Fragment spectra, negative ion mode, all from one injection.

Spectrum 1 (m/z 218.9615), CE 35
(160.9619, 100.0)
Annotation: Composition C8H5Cl2O3-; not identified further. Some main peaks are unassigned, so the spectrum may be mixed. tR 50.5 min.

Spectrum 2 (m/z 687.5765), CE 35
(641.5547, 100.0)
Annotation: Likely inorganic or metal-containing ion. This scan alone may not settle the call. tR 50.5 min.

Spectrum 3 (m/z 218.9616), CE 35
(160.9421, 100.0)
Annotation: Ion formula probably C8H5Cl2O3-. This scan alone may not settle the call. Some main peaks are unassigned, so the spectrum may be mixed. tR 50.6 min.

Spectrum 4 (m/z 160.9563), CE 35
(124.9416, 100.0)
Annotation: Ion formula probably C6H3Cl2O-. This scan alone may not settle the call. Some main peaks are unassigned, so the spectrum may be mixed. tR 50.6 min.

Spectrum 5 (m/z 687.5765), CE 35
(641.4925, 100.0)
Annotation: Likely inorganic or metal-containing ion. This scan alone may not settle the call. tR 50.6 min.

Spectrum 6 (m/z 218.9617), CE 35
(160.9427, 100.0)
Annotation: Ion formula probably C8H5Cl2O3-. This scan alone may not settle the call. Some main peaks are unassigned, so the spectrum may be mixed. tR 50.6 min.

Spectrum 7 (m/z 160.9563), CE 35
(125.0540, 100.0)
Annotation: Ion formula probably C6H3Cl2O-. This scan alone may not settle the call. Some main peaks are unassigned, so the spectrum may be mixed. tR 50.6 min.

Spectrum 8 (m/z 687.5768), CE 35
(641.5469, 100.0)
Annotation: Likely inorganic or metal-containing ion. This scan alone may not settle the call. tR 50.6 min.

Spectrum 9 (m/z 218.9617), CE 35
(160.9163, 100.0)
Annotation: Ion formula probably C8H5Cl2O3-. This scan alone may not settle the call. Some main peaks are unassigned, so the spectrum may be mixed. tR 50.6 min.

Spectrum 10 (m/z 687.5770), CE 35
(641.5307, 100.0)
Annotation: Likely inorganic or metal-containing ion. This scan alone may not settle the call. tR 50.6 min.

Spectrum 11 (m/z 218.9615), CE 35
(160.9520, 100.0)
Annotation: Composition C8H5Cl2O3-; not identified further. This scan alone may not settle the call. Some main peaks are unassigned, so the spectrum may be mixed. tR 50.7 min.

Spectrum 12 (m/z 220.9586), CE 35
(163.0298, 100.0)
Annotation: Ion formula probably C8H5Cl2O3-. What was isolated is the M+2 isotope of that ion. tR 50.7 min.

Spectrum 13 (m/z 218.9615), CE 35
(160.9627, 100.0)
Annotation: Composition C8H5Cl2O3-; not identified further. Some main peaks are unassigned, so the spectrum may be mixed. tR 50.7 min.

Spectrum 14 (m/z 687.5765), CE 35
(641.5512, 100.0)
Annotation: Likely inorganic or metal-containing ion. This scan alone may not settle the call. tR 50.7 min.

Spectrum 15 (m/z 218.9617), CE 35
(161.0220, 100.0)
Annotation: Composition C8H5Cl2O3-; not identified further. This scan alone may not settle the call. Some main peaks are unassigned, so the spectrum may be mixed. tR 50.7 min.

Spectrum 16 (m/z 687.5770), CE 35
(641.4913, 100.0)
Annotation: Likely inorganic or metal-containing ion. This scan alone may not settle the call. tR 50.7 min.

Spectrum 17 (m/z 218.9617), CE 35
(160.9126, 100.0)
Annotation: Ion formula probably C8H5Cl2O3-. This scan alone may not settle the call. Some main peaks are unassigned, so the spectrum may be mixed. tR 50.7 min.

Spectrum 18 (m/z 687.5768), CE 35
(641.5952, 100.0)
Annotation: Likely inorganic or metal-containing ion. tR 50.8 min.

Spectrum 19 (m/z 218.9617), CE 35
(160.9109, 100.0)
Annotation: Ion formula probably C8H5Cl2O3-. This scan alone may not settle the call. Some main peaks are unassigned, so the spectrum may be mixed. tR 50.8 min.

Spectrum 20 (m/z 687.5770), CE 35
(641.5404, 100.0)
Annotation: Likely inorganic or metal-containing ion. This scan alone may not settle the call. tR 50.8 min.

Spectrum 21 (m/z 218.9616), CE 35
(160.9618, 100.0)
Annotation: Composition C8H5Cl2O3-; not identified further. Some main peaks are unassigned, so the spectrum may be mixed. tR 50.8 min.

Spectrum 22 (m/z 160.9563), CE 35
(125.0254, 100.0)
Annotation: Ion formula probably C6H3Cl2O-. This scan alone may not settle the call. Some main peaks are unassigned, so the spectrum may be mixed. tR 50.8 min.

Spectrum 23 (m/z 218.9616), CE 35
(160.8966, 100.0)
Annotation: Ion formula probably C8H5Cl2O3-. This scan alone may not settle the call. Some main peaks are unassigned, so the spectrum may be mixed. tR 50.8 min.

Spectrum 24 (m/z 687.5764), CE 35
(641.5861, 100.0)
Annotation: Likely inorganic or metal-containing ion. This scan alone may not settle the call. tR 50.9 min.

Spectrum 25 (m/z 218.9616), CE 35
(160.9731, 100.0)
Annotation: Ion formula probably C8H5Cl2O3-. This scan alone may not settle the call. Some main peaks are unassigned, so the spectrum may be mixed. tR 50.9 min.

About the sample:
Listed for the study as a whole: Jatropha curcas, blank sample
Acquired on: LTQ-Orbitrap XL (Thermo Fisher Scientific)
Sample: organism: Jatropha curcas; tissue: fruit; isolate: KDRI2022_SE15_JC0003; dev stage: stage 3
Data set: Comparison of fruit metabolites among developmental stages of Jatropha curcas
